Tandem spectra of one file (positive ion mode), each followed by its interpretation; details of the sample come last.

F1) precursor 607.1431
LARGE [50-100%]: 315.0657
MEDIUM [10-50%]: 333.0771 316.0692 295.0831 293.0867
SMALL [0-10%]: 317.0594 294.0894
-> [2M+Na]+ of C15H16O4S; best candidate, uncertain: 4-((4-Isopropoxyphenyl)sulfonyl)phenol, CC(C)Oc1ccc(S(=O)(=O)c2ccc(O)cc2)cc1. This ion alone may not settle the call. Confidence 0.56. Observed at 5.7 min.
Peak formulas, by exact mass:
- 293.0867 C12H21O4S2+

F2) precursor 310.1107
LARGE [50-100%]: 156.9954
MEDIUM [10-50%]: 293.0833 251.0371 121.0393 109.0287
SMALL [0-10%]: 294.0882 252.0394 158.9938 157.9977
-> [M+NH4]+ of C15H16O4S; best candidate, uncertain: 4-((4-Isopropoxyphenyl)sulfonyl)phenol, CC(C)Oc1ccc(S(=O)(=O)c2ccc(O)cc2)cc1. Confidence 0.59. Observed at 5.7 min.
Peak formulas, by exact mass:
- 293.0833 C15H17O4S+ loss of NH3
- 251.0371 C12H11O4S+ loss of C3H9N
- 156.9954 C6H5O3S+
- 109.0287 C6H5O2+
Structure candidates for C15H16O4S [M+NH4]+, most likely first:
- 59% 4-((4-Isopropoxyphenyl)sulfonyl)phenol, CC(C)Oc1ccc(S(=O)(=O)c2ccc(O)cc2)cc1
- 41% something else

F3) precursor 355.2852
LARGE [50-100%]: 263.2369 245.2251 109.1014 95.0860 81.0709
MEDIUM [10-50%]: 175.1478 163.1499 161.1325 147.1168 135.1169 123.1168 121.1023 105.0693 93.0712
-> Ion C21H39O4+, likely [M+H]+ of C21H38O4; structure open. Confidence 0.94. Observed at 6.7 min.
Peak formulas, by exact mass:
- 263.2369 C18H31O+ loss of C3H8O3
- 175.1478 C13H19+
- 161.1325 C12H17+
- 147.1168 C11H15+
- 135.1169 C10H15+
- 123.1168 C9H15+
- 109.1014 C8H13+
- 105.0693 C8H9+
- 95.0860 C7H11+
- 81.0709 C6H9+

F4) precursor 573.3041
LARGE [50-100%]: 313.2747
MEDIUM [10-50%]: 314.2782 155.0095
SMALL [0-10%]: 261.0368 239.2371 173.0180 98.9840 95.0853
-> Probably LPI 16:0, C25H49O12P, as [M+H]+. Confidence 0.90. Observed at 6.8 min.
Peak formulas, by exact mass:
- 313.2747 C19H37O3+
- 261.0368 C6H14O9P+
- 239.2371 C16H31O+
- 155.0095 C3H8O5P+
- 98.9840 H4O4P+
- 95.0853 C7H11+

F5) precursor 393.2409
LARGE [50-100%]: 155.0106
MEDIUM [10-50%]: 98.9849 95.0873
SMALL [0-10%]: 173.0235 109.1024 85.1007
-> Composition C19H38O6P+; not identified further. Confidence 0.99. Observed at 7.4 min.
Peak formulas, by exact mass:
- 155.0106 C3H8O5P+
- 98.9849 H4O4P+

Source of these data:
Source given for the study: food metagenome
Mass spectrometer: maXis
Method: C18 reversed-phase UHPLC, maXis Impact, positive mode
Material: tomato
Extract: ethanol
Dataset: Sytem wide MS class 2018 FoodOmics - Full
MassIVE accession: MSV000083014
